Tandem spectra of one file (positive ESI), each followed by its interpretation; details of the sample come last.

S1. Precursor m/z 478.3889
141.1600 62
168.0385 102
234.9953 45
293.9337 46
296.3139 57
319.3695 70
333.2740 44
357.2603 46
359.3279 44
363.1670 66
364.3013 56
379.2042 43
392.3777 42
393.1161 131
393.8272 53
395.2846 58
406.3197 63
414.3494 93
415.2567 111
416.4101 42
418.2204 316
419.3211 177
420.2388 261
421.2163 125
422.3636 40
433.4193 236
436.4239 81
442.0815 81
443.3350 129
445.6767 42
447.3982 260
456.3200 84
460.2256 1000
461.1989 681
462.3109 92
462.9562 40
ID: Ion formula probably C29H52NO4+. A better scan would help confirm this. Much of the strong signal is not assigned to this ion. Elutes at 28.3 min.

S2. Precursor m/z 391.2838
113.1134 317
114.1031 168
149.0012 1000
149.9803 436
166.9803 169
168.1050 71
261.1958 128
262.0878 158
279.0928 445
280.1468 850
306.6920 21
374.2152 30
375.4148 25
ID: Ion formula probably C24H39O4+. A better scan would help confirm this. Much of the strong signal is not assigned to this ion. Elutes at 29.4 min.

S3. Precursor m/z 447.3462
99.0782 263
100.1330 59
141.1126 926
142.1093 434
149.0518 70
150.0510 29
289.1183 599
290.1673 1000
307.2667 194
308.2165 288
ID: Ion formula probably C28H47O4+. A better scan would help confirm this. Much of the strong signal is not assigned to this ion. Elutes at 28.1 min.

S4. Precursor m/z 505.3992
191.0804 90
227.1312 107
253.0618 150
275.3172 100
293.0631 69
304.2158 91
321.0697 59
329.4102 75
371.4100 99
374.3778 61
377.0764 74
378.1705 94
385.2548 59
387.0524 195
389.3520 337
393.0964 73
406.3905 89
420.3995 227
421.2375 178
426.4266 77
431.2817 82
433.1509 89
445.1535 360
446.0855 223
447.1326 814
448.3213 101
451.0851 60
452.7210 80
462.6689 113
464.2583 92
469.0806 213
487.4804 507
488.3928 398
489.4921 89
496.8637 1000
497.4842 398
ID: Ion formula probably C30H53N2O4+. A better scan would help confirm this. Elutes at 28.9 min.

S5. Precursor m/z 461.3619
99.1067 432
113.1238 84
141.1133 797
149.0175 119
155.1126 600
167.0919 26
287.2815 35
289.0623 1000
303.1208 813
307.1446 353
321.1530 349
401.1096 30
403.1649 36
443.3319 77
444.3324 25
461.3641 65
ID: Ion formula probably C29H49O4+. Another ion of the same compound would help confirm this. Much of the strong signal is not assigned to this ion. Elutes at 27.9 min.

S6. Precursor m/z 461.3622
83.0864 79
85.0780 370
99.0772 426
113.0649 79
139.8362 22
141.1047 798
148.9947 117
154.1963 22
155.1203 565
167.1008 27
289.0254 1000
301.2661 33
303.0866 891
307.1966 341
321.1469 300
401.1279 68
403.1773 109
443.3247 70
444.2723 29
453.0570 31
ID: Ion formula probably C29H49O4+. A better scan would help confirm this. Much of the strong signal is not assigned to this ion. Elutes at 29.5 min.

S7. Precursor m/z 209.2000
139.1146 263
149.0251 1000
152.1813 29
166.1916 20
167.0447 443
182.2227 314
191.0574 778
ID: Ion formula probably C13H25N2+. A better scan would help confirm this. Much of the strong signal is not assigned to this ion. Elutes at 29.2 min.

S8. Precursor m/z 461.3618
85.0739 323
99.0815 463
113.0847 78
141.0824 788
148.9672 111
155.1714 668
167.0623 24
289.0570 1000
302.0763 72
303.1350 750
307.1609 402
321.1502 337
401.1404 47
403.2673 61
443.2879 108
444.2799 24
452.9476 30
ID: Ion formula probably C29H49O4+. A better scan would help confirm this. Much of the strong signal is not assigned to this ion. Elutes at 28.4 min.

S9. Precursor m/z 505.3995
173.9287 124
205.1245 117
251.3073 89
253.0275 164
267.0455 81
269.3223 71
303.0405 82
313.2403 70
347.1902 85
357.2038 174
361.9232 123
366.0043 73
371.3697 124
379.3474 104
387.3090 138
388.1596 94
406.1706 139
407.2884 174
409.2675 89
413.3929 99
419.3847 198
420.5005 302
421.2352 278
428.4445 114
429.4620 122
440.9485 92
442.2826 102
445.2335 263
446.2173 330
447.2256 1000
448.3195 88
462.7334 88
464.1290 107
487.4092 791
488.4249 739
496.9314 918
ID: Ion formula probably C30H53N2O4+. A better scan would help confirm this. Elutes at 29.5 min.

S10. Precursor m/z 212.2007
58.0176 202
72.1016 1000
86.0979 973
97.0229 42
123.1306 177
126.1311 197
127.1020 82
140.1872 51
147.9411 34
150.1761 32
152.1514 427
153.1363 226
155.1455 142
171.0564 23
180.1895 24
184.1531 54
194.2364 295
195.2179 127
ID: Ion formula probably C13H26NO+. A better scan would help confirm this. Much of the strong signal is not assigned to this ion. Elutes at 28.0 min.

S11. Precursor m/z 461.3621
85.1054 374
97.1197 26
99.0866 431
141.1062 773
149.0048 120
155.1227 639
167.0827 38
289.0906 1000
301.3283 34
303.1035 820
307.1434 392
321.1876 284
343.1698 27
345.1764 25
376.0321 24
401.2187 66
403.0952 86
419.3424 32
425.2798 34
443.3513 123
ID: Ion formula probably C29H49O4+. Another ion of the same compound would help confirm this. Much of the strong signal is not assigned to this ion. Elutes at 29.0 min.

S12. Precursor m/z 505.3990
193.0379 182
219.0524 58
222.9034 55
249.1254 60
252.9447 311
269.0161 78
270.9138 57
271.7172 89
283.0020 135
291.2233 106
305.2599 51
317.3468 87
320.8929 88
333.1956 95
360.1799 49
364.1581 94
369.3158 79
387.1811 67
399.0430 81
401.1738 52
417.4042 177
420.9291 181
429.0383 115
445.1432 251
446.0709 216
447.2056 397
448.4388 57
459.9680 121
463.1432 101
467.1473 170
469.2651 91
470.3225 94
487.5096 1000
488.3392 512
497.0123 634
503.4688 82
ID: Ion formula probably C30H53N2O4+. A better scan would help confirm this. Much of the strong signal is not assigned to this ion. Elutes at 28.4 min.

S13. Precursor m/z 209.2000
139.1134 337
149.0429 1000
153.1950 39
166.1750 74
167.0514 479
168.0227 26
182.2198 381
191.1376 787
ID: Composition C13H25N2+; not identified further. A better scan would help confirm this. Much of the strong signal is not assigned to this ion. Elutes at 28.2 min.

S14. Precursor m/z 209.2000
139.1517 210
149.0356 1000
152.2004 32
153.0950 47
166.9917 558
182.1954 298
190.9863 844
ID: Composition C13H25N2+; not identified further. A better scan would help confirm this. Much of the strong signal is not assigned to this ion. Elutes at 27.8 min.

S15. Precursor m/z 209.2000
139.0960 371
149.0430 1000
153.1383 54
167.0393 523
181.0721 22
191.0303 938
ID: Ion formula probably C13H25N2+. A better scan would help confirm this. Much of the strong signal is not assigned to this ion. Elutes at 28.7 min.

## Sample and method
Mass spectrometer: LTQ Velos ETD
Run type: blank
Method: lipidomics LC-MS/MS positive mode
Dataset: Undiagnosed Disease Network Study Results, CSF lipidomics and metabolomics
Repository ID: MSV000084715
